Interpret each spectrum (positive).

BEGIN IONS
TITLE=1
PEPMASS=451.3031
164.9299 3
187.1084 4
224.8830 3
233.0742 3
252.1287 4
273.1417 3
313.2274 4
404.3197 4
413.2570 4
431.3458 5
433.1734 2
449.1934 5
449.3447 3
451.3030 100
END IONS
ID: Tentative composition C24H44NaO6+. This ion alone may not settle the call. It comes off at 7.0 min.

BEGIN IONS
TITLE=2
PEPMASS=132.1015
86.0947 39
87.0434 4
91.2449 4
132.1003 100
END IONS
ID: Likely formula C6H13NO2 ([M+H]+, ion C6H14NO2+). Class: Carboxylic acids and derivatives. Confidence 0.99. It comes off at 7.1 min.
Ranked candidates for C6H13NO2 [M+H]+: 0.27 Leucine, CC(C)CC(N)C(=O)O; 0.07 Isoleucine, CCC(C)C(N)C(=O)O; 0.03 Norleucine, CCCCC(N)C(=O)O; 0.63 other

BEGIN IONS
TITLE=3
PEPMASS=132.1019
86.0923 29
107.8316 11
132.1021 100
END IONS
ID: The ion is C6H14NO2+. A better scan would help confirm this. It comes off at 7.1 min.

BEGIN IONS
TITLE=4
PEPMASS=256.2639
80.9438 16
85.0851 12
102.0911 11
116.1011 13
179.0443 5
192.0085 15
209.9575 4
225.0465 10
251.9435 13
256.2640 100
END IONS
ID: Tentative composition C16H34NO+. A better scan would help confirm this. It comes off at 7.1 min.

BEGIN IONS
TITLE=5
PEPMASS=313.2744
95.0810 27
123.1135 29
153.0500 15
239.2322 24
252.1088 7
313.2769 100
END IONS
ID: Tentative composition C19H37O3+. It comes off at 7.1 min.

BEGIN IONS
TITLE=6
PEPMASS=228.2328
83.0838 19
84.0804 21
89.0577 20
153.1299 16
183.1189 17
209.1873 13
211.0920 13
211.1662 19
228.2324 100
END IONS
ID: Tentative composition C14H30NO+. A better scan would help confirm this. It comes off at 7.3 min.

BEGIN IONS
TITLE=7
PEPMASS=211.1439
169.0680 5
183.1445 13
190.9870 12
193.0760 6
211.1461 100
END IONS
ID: Tentative composition C11H19N2O2+. It comes off at 7.4 min.

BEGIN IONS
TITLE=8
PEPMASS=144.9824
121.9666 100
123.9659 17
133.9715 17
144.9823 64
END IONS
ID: The ion is C5H2N2NaS+. A better scan would help confirm this. Some main peaks are unassigned, so the spectrum may be mixed. It comes off at 7.5 min.

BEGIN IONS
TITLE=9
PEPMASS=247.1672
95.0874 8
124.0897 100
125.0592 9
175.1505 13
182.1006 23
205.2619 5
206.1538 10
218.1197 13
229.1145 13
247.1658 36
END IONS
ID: Tentative composition C12H19N6+. A better scan would help confirm this. Some main peaks are unassigned, so the spectrum may be mixed. It comes off at 7.5 min.

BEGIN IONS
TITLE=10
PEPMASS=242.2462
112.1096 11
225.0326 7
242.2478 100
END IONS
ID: Tentative composition C15H32NO+. A better scan would help confirm this. It comes off at 7.6 min.

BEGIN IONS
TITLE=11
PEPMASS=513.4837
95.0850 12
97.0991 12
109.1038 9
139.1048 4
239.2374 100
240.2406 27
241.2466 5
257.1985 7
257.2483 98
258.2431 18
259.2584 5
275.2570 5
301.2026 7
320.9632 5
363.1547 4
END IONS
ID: The ion is C32H65O4+. A better scan would help confirm this. Confidence 0.96. It comes off at 7.7 min.

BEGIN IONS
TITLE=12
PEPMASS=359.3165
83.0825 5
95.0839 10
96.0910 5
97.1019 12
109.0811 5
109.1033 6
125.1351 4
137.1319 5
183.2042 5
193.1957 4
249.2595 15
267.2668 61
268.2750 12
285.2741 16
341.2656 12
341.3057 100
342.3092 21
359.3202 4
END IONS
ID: Tentatively the lipid MG 18:0 (C21H42O4, [M+H]+). Confidence 0.66. It comes off at 7.7 min.

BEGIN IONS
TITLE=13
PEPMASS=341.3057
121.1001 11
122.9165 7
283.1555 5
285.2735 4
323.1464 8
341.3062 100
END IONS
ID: Tentative composition C21H41O3+. A better scan would help confirm this. It comes off at 7.7 min.

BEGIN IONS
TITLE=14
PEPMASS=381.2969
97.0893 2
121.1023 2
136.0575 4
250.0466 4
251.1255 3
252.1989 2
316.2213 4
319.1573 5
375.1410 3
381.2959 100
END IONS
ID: The ion is C21H42NaO4+. This ion alone may not settle the call. It comes off at 7.8 min.

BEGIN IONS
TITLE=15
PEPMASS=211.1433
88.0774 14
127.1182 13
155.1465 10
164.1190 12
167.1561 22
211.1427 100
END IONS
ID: The ion is C11H19N2O2+. A better scan would help confirm this. It comes off at 8.0 min.

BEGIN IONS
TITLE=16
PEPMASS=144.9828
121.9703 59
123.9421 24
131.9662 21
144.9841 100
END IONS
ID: Tentative composition C5H2N2NaS+. It comes off at 8.0 min.

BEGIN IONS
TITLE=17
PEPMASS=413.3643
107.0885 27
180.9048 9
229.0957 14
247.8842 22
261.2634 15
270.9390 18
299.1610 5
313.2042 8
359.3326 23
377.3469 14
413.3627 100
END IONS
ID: Precursor loses 2 H2O to 377.3469, 3 H2O to 359.3326. It comes off at 8.1 min.

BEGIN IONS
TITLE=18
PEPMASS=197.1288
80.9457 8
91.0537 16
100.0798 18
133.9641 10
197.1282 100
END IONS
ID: Tentative composition C10H17N2O2+. It comes off at 8.2 min.

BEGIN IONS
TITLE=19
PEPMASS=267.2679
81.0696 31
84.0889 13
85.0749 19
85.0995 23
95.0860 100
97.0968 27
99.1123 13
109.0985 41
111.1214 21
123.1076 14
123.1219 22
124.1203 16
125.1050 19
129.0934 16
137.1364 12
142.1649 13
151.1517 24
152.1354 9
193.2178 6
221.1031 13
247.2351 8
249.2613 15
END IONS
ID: The ion is C18H35O+. Some main peaks are unassigned, so the spectrum may be mixed. It comes off at 8.2 min.

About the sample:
Organism: Staphylococcus epidermidis
Acquired on: maXis
Study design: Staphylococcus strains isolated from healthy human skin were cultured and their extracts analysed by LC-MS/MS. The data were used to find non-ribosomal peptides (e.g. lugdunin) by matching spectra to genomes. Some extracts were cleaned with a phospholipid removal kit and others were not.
Medium: Tryptic Soy Broth
Extract: methanol
Setting: healthy human skin isolate
Material: bacterial culture supernatant extract
Title: Staphylococcus healthy skin isolates
